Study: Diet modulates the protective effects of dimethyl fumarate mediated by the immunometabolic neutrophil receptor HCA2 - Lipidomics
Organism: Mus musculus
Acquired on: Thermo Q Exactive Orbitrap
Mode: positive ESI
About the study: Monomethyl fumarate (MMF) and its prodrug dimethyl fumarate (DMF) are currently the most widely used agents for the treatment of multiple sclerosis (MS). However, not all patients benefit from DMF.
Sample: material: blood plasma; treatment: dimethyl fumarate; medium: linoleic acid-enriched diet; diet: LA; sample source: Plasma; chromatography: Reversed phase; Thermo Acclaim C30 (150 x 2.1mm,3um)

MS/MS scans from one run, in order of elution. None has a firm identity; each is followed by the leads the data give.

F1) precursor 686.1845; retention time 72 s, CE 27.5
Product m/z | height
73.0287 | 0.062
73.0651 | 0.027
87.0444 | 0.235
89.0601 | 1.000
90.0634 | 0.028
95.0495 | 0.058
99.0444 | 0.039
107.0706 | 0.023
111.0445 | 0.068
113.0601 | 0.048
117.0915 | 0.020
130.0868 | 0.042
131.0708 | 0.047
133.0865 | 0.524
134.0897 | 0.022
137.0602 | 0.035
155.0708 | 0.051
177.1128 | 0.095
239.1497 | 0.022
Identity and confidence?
Fragments with one fitting formula: 89.0601 C4H9O2+, 87.0444 C4H7O2+, 73.0287 C3H5O2+. Tentative formulas, best first: C29H37NO16P+ 0.38. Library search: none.

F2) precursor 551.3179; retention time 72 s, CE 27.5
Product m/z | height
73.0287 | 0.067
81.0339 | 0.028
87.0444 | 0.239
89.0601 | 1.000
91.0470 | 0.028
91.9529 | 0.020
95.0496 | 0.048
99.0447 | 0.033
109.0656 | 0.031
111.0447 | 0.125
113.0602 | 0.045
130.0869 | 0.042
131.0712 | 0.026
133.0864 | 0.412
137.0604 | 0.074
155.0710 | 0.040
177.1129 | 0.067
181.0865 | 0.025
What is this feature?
Fragments with one fitting formula: 89.0601 C4H9O2+, 87.0444 C4H7O2+, 73.0287 C3H5O2+. Formula: undetermined. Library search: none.

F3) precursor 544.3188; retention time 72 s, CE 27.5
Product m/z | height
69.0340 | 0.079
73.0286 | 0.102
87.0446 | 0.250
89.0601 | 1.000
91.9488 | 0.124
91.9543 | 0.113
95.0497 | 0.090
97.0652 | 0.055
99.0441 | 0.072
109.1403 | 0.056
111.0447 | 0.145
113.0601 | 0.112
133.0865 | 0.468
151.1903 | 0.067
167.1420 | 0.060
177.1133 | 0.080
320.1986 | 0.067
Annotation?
Fragments with one fitting formula: 89.0601 C4H9O2+, 87.0446 C4H7O2+, 73.0286 C3H5O2+. Formula: undetermined. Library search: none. The spectrum may be mixed.

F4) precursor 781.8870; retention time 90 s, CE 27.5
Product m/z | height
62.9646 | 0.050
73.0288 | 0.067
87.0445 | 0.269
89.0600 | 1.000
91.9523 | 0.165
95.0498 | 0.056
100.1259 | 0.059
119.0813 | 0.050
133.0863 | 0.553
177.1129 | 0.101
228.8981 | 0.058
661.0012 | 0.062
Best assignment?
Fragments with one fitting formula: 119.0813 C4H11N2O2+, 89.0600 C4H9O2+, 87.0445 C4H7O2+, 73.0288 C3H5O2+. Formula: undetermined. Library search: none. The spectrum may be mixed.

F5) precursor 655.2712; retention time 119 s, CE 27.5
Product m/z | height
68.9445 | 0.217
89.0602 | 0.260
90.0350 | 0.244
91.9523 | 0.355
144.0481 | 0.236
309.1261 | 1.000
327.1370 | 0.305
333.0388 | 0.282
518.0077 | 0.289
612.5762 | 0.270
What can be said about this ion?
Fragments with one fitting formula: 90.0350 C6H4N+, 89.0602 C4H9O2+. Formula: undetermined. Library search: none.

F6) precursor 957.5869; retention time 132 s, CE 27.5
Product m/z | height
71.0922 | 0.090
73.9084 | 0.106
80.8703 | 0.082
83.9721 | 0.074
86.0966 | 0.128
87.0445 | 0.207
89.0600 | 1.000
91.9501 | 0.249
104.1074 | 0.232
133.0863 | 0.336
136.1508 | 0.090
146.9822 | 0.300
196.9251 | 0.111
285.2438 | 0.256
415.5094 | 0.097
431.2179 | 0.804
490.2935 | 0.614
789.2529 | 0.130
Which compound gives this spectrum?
Fragments with one fitting formula: 104.1074 C5H14NO+, 89.0600 C4H9O2+, 87.0445 C4H7O2+, 86.0966 C5H12N+. Formula: undetermined. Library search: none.

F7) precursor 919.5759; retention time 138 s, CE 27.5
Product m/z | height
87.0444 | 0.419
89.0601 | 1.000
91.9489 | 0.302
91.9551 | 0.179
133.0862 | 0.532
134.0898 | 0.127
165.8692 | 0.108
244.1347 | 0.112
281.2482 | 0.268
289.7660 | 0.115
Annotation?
Fragments with one fitting formula: 89.0601 C4H9O2+, 87.0444 C4H7O2+. Formula: undetermined. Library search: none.

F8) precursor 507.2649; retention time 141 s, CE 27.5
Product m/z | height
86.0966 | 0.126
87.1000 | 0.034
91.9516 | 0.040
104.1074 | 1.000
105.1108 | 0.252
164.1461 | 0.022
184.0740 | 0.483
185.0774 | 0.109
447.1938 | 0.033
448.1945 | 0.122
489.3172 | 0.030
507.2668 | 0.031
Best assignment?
Tentatively the lipid LPC 14:0 (C22H46NO7P, [M+K]+). The selected precursor is its M+1 isotope peak. Confidence 0.56.

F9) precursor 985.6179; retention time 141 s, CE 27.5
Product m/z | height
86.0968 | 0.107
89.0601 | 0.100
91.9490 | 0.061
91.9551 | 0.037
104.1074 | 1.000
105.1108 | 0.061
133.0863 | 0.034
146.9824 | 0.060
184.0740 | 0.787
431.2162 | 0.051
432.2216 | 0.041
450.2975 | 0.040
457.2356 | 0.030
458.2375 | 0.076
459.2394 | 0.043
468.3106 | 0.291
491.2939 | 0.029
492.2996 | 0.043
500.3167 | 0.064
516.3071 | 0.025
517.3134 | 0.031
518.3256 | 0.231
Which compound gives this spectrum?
Fragments with one fitting formula: 104.1074 C5H14NO+, 89.0601 C4H9O2+, 86.0968 C5H12N+. Formula: undetermined. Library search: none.

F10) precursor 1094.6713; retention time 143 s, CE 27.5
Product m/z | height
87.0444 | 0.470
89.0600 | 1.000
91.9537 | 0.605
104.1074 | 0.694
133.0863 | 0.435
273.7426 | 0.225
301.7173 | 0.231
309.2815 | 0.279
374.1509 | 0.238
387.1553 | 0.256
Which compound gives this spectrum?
Fragments with one fitting formula: 104.1074 C5H14NO+, 89.0600 C4H9O2+, 87.0444 C4H7O2+. Formula: undetermined. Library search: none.

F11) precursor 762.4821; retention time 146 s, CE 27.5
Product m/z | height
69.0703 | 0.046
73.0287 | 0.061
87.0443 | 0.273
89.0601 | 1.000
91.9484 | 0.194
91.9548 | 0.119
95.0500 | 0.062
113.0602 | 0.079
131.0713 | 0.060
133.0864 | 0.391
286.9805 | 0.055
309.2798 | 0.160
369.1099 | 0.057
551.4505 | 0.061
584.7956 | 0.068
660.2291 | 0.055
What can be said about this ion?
Fragments with one fitting formula: 89.0601 C4H9O2+, 87.0443 C4H7O2+, 73.0287 C3H5O2+. Formula: undetermined. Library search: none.

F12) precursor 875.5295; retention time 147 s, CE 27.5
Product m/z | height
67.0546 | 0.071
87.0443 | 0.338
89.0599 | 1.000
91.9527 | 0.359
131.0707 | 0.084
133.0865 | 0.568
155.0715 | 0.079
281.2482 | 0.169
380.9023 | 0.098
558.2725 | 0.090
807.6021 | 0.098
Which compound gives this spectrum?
Fragments with one fitting formula: 89.0599 C4H9O2+, 87.0443 C4H7O2+, 67.0546 C5H7+. Formula: undetermined. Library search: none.

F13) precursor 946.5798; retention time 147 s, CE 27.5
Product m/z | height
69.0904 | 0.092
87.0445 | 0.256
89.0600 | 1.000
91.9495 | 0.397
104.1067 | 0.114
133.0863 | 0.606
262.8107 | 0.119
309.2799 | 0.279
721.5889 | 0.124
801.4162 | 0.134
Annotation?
Fragments with one fitting formula: 104.1067 C5H14NO+, 89.0600 C4H9O2+, 87.0445 C4H7O2+. Formula: undetermined. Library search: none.

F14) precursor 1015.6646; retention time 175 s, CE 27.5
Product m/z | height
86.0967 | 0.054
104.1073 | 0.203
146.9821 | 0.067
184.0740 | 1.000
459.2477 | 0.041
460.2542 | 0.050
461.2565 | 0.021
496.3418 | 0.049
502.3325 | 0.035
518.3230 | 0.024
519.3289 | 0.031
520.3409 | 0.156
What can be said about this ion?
Tentative composition C48H100N2NaO14P2+. The selected precursor is its M+2 isotope peak. Confidence 0.55.

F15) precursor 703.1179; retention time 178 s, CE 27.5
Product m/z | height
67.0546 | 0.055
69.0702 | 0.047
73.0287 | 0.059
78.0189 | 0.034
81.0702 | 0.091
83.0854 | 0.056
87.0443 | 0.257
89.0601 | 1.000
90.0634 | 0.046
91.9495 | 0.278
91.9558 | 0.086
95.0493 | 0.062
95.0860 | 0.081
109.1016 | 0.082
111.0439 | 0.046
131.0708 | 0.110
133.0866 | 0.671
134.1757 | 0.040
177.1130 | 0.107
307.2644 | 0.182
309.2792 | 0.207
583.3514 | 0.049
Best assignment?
Fragments with one fitting formula: 109.1016 C8H13+, 95.0860 C7H11+, 89.0601 C4H9O2+, 87.0443 C4H7O2+, 83.0854 C6H11+, 81.0702 C6H9+, 73.0287 C3H5O2+, 67.0546 C5H7+. Formula: undetermined. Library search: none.
